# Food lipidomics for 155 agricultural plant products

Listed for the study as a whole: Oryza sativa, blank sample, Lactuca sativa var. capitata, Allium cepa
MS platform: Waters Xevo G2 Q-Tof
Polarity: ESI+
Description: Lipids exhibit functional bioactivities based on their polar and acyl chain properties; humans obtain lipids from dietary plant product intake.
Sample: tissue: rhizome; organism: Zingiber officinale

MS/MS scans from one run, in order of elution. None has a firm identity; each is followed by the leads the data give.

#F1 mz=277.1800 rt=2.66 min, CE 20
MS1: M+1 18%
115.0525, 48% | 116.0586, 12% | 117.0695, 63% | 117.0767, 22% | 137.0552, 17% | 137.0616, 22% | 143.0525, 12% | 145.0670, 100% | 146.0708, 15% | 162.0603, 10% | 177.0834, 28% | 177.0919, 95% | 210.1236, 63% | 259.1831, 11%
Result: Ion formula C17H25O3+; adduct and structure open. Much of the strong signal is not assigned to this ion.

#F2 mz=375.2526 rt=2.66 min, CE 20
107.0881, 5% | 117.0291, 7% | 117.0370, 20% | 134.0364, 11% | 137.0593, 43% (C8H9O2+) | 138.0604, 4% | 143.0541, 5% | 145.0278, 100% (C9H5O2+) | 146.0346, 8% | 149.0523, 7% | 175.0750, 8% (C11H11O2+) | 177.0522, 54% | 188.0514, 4% | 375.2517, 15% (C23H35O4+ precursor)
Result: [M+H]+ of C23H34O4; a weak lead is CCCCCCCCCCCC(=O)C=C(O)C=Cc1ccc(O)c(OC)c1 or something close to it. A better scan would help confirm this.
Ranked candidates for C23H34O4 [M+H]+: CCCCCCCCCCCC(=O)C=C(O)C=Cc1ccc(O)c(OC)c1 (0.61) | something else (0.39)

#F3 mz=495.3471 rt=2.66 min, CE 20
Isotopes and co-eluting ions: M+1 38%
119.0865, 7% (C9H11+) | 121.1022, 5% (C9H13+) | 133.1061, 6% | 137.0597, 100% (C8H9O2+) | 138.0624, 12% | 177.0557, 5% (C10H9O3+) | 177.1593, 9% | 179.0648, 5% | 203.1803, 6% (C15H23+) | 305.1863, 8% | 340.2146, 5% | 367.2289, 9% (C24H31O3+) | 380.2868, 4% | 495.3436, 13% (C32H47O4+ precursor)
Result: Ion formula probably C32H47O4+.
Ranked candidates for C32H46O4 [M+H]+: CC(C)=CC(O)C(=O)C(C)=CCCC(C)=CCCC(C)=CCCC1(C)CCc2cc(O)cc(C)c2O1 (0.15) | CC(C)=CC(=O)C(O)C(C)=CCCC(C)=CCCC(C)=CCCC1(C)CCc2cc(O)cc(C)c2O1 (0.12) | something else (0.73)

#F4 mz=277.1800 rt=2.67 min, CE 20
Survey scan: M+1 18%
115.0529, 14% (C9H7+) | 115.0598, 18% | 117.0710, 81% (C9H9+) | 118.0735, 10% | 119.0819, 8% | 122.0398, 8% | 131.0485, 10% (C9H7O+) | 132.0486, 11% | 137.0582, 100% (C8H9O2+) | 145.0635, 96% (C10H9O+) | 146.0748, 31% | 162.0709, 18% | 177.0885, 16% | 177.0964, 27%
Result: Ion formula C17H25O3+; adduct and structure open. A better scan would help confirm this.
Ranked candidates for C17H26O4 [M+H-H2O]+: 6-Gingerol, CCCCCC(O)CC(=O)CCc1ccc(O)c(OC)c1 (0.33) | something else (0.67)

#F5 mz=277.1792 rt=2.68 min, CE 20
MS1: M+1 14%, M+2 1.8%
115.0539, 49% (C9H7+) | 117.0695, 100% (C9H9+) | 137.0594, 17% (C8H9O2+) | 137.0666, 23% | 143.0491, 16% (C10H7O+) | 144.0654, 30% | 145.0668, 91% | 149.1359, 11% | 161.0587, 9% (C10H9O2+) | 162.0622, 30% | 162.0745, 9% | 177.0811, 20% | 177.0915, 51% (C11H13O2+) | 193.0995, 10% (C15H13+ (C2H12O3 lost))
Result: Ion formula C17H25O3+; adduct and structure open. A better scan would help confirm this.
Ranked candidates for C17H26O4 [M+H-H2O]+: 6-Gingerol, CCCCCC(O)CC(=O)CCc1ccc(O)c(OC)c1 (0.33) | something else (0.67)

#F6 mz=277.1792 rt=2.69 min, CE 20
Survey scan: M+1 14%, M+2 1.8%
115.0528, 60% (C9H7+) | 116.0584, 11% | 117.0654, 10% | 117.0736, 14% | 118.0741, 4% | 123.0399, 5% | 127.0530, 6% (C10H7+) | 128.0713, 16% | 137.0614, 33% | 145.0657, 100% (C10H9O+) | 162.0689, 9% | 162.0766, 8% | 177.0889, 21% | 177.0998, 6%
Result: Ion formula C17H25O3+; adduct and structure open.
Ranked candidates for C17H26O4 [M+H-H2O]+: 6-Gingerol, CCCCCC(O)CC(=O)CCc1ccc(O)c(OC)c1 (0.37) | something else (0.63)

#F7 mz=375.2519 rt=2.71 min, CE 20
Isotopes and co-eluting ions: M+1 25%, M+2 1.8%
109.1049, 9% | 117.0340, 16% (C8H5O+) | 137.0629, 7% | 143.0427, 5% | 143.0508, 8% | 145.0297, 55% (C9H5O2+) | 146.0303, 11% | 169.0632, 6% (C12H9O+) | 177.0295, 11% | 177.0541, 100% (C10H9O3+) | 178.0551, 14% | 225.1847, 10% (C14H25O2+) | 357.2409, 7% (C23H33O3+ (H2O lost)) | 375.2520, 25% (C23H35O4+ precursor)
Result: [M+H]+ of C23H34O4; a weak lead is CCCCCCCCCCCC(=O)C=C(O)C=Cc1ccc(O)c(OC)c1 or something close to it.
Ranked candidates for C23H34O4 [M+H]+: CCCCCCCCCCCC(=O)C=C(O)C=Cc1ccc(O)c(OC)c1 (0.64) | something else (0.36)

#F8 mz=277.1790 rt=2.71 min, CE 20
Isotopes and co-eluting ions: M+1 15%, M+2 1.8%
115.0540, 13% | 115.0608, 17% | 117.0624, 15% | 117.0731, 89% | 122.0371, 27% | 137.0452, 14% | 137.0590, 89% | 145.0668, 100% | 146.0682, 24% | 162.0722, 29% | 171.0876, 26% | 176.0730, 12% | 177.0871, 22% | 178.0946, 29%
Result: Ion formula C17H25O3+; adduct and structure open. A better scan would help confirm this. Much of the strong signal is not assigned to this ion.

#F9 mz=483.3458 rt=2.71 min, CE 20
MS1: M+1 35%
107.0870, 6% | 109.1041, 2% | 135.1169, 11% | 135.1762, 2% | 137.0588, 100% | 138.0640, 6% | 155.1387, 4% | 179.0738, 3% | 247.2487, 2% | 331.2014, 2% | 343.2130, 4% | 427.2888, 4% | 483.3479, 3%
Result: Low-mass fragments fit 135.1169 C10H15+, 107.0870 C8H11+. No formula scored well. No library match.

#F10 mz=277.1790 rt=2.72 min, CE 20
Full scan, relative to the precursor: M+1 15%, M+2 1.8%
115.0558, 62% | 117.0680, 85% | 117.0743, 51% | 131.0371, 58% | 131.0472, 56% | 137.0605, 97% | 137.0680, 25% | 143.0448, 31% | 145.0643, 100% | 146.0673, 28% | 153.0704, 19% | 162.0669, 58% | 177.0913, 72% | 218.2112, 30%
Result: Ion formula C17H25O3+; adduct and structure open. Much of the strong signal is not assigned to this ion.

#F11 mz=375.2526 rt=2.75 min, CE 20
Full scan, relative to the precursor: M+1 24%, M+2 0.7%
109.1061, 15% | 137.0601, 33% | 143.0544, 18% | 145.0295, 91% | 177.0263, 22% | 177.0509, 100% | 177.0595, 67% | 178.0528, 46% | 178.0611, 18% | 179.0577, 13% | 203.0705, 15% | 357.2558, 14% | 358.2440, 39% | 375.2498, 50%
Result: Ion formula C23H35O4+; adduct and structure open. A better scan would help confirm this. Much of the strong signal is not assigned to this ion.

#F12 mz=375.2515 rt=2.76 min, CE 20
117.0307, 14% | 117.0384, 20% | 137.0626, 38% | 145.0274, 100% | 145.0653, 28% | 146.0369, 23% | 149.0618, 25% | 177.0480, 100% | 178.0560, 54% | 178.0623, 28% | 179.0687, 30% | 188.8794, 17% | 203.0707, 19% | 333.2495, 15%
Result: Ion formula C23H35O4+; adduct and structure open. A better scan would help confirm this. Much of the strong signal is not assigned to this ion.

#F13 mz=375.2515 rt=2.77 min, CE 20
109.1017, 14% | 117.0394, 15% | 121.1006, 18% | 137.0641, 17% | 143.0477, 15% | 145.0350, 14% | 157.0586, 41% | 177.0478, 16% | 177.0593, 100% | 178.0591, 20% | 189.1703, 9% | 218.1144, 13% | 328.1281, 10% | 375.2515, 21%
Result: Ion formula C23H35O4+; adduct and structure open. A better scan would help confirm this. Much of the strong signal is not assigned to this ion.

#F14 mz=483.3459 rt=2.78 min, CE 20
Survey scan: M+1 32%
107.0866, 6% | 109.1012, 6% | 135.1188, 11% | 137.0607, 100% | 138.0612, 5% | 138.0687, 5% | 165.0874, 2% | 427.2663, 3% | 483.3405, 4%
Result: Low-mass fragments fit 109.1012 C8H13+, 107.0866 C8H11+. No formula scored well. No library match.

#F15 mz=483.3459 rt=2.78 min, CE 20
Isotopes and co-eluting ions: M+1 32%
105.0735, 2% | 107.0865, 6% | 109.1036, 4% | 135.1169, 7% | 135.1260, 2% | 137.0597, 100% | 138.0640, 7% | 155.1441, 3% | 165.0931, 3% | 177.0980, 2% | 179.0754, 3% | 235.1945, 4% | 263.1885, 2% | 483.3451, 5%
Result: Low-mass fragments fit 135.1169 C10H15+, 107.0865 C8H11+. No formula scored well. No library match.
